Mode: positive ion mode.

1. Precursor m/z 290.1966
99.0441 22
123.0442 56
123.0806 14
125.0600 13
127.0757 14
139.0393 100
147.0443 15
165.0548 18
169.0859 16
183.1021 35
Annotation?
Likely formula C14H27NO5 ([M+H]+, ion C14H28NO5+). A better scan would help confirm this. Observed at 2.4 min.
Peak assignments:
  99.0441: C5H7O2+ (loss of C9H21NO3)
  123.0442: C7H7O2+ (loss of C7H21NO3)
  123.0806: C8H11O+ (loss of C6H17NO4)
  125.0600: C7H9O2+ (loss of C7H19NO3)
  127.0757: C7H11O2+ (loss of C7H17NO3)
  139.0393: C7H7O3+ (loss of C7H21NO2)
  147.0443: C9H7O2+ (loss of C5H21NO3)

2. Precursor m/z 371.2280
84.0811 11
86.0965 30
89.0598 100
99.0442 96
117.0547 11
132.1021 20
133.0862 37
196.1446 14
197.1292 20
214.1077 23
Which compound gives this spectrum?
Small ions: 133.0862 C6H13O3+, 132.1021 C6H14NO2+, 117.0547 C5H9O3+, 99.0442 C5H7O2+, 89.0598 C4H9O2+, 86.0965 C5H12N+, 84.0811 C5H10N+. Commonly read as 133.0862 (polyethylene glycol unit), 89.0598 (polyethylene glycol unit), 86.0965 (leucine or isoleucine immonium), though other structures fit. No confident formula. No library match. Observed at 2.4 min.

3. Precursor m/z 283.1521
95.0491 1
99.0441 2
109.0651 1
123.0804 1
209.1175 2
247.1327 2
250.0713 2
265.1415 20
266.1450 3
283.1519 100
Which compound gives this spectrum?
Losses from the precursor: H2O to 265.1415. Tentative formulas, best first: C13H24NaO5+ (75% of fragment height). Top candidate: [M+Na]+ of C13H24O5. If C13H24NaO5+: peaks explained: 265.1415 C13H22NaO4+, 209.1175 C12H17O3+, 123.0804 C8H11O+, 109.0651 C7H9O+, 99.0441 C5H7O2+, 95.0491 C6H7O+. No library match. Observed at 2.4 min.

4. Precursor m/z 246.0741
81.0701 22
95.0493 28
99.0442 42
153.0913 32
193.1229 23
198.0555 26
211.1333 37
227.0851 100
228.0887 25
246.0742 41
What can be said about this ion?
Composition C11H13NNaO4+; not identified further. This ion alone may not settle the call. Observed at 2.4 min.

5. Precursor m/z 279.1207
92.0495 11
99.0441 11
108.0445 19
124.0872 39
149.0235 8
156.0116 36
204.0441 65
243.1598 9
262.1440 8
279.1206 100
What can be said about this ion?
Tentative composition C13H20NaO5+. This ion alone may not settle the call. Observed at 2.4 min.

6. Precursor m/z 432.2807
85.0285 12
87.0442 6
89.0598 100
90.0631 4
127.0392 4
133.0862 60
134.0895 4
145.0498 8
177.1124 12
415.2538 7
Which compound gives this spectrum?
[M+NH4]+ of C18H38O10, probably Nonaethylene glycol, OCCOCCOCCOCCOCCOCCOCCOCCOCCO. Observed at 2.5 min.
Peak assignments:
  85.0285: C4H5O2+
  87.0442: C4H7O2+
  89.0598: C4H9O2+ (piece *CCOCCO)
  127.0392: C6H7O3+
  133.0862: C6H13O3+ (piece *CCOCCOCCO)
  145.0498: C6H9O4+
  177.1124: C8H17O4+ (piece *CCOCCOCCOCCO)
  415.2538: C18H39O10+ (loss of NH3)
Candidates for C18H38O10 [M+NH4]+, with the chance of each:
  Nonaethylene glycol, OCCOCCOCCOCCOCCOCCOCCOCCOCCO 0.86
  something else 0.14

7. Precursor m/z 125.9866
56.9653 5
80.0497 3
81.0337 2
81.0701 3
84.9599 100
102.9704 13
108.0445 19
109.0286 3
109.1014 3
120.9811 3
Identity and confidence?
Likely calcium adduct ion: CaC3H4NO2+. Observed at 2.4 min.

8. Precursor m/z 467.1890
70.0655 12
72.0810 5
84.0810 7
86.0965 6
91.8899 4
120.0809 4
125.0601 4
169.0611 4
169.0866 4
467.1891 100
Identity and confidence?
Small ions: 169.0866 C9H13O3+, 169.0611 C7H9N2O3+, 125.0601 C7H9O2+, 120.0809 C8H10N+, 86.0965 C5H12N+, 84.0810 C5H10N+, 72.0810 C4H10N+, 70.0655 C4H8N+. Commonly read as 120.0809 (phenylalanine immonium), 86.0965 (leucine or isoleucine immonium), 84.0810 (lysine or pipecolate immonium), though other structures fit. No confident formula. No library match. Observed at 2.5 min.

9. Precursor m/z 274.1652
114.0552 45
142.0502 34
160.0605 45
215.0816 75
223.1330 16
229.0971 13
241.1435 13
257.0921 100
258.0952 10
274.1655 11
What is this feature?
Tentative composition C13H24NO5+. A better scan would help confirm this. Much of the strong signal is not assigned to this ion. Observed at 2.5 min.

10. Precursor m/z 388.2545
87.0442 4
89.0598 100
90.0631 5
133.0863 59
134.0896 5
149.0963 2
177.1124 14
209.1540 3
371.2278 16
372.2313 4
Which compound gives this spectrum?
[M+NH4]+ of C16H34O9, probably Octaethylene glycol, OCCOCCOCCOCCOCCOCCOCCOCCO. Observed at 2.4 min.
Peak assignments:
  89.0598: C4H9O2+ (piece *CCOCCO)
  133.0863: C6H13O3+ (piece *CCOCCOCCO)
  177.1124: C8H17O4+ (piece *CCOCCOCCOCCO)
  371.2278: C16H35O9+ (loss of NH3)
Candidates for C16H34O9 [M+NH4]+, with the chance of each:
  Octaethylene glycol, OCCOCCOCCOCCOCCOCCOCCOCCO 0.89
  something else 0.11

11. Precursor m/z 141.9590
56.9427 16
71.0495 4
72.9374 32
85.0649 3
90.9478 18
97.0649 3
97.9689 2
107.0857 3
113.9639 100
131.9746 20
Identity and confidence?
Likely inorganic or metal-containing ion. Observed at 2.4 min.

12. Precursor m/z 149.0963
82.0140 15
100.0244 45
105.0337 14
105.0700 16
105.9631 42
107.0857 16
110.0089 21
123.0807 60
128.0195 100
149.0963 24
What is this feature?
Tentative composition C10H13O+. Much of the strong signal is not assigned to this ion. Observed at 2.4 min.

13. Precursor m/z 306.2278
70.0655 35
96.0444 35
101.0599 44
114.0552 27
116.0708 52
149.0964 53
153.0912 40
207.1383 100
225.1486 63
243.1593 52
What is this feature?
Tentative composition C15H32NO5+. A better scan would help confirm this. Observed at 2.4 min.
Peak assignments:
  101.0599: C5H9O2+
  149.0964: C10H13O+ (loss of C5H19NO4)
  153.0912: C9H13O2+ (loss of C6H19NO3)
  207.1383: C13H19O2+ (loss of C2H13NO3)
  225.1486: C13H21O3+ (loss of C2H11NO2)
  243.1593: C13H23O4+ (loss of C2H9NO)

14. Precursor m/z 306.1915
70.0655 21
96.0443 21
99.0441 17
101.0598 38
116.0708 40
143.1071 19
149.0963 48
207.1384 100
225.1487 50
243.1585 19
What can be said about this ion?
Tentative composition C14H28NO6+. Observed at 2.5 min.
Peak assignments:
  99.0441: C5H7O2+
  101.0598: C5H9O2+
  143.1071: C8H15O2+ (loss of C6H13NO4)
  149.0963: C10H13O+ (loss of C4H15NO5)
  207.1384: C13H19O2+ (loss of CH9NO4)
  225.1487: C13H21O3+ (loss of CH7NO3)
  243.1585: C13H23O4+ (loss of CH5NO2)

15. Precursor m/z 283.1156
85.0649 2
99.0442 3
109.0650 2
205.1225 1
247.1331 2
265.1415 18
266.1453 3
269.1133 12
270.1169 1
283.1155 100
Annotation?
Tentative composition C12H20NaO6+. This ion alone may not settle the call. Observed at 2.4 min.

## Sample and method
Organism: Homo sapiens
Instrument: Q Exactive
Study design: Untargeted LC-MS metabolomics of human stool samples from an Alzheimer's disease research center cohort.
Material: stool
Study: U19 Stanford ADRC Samples
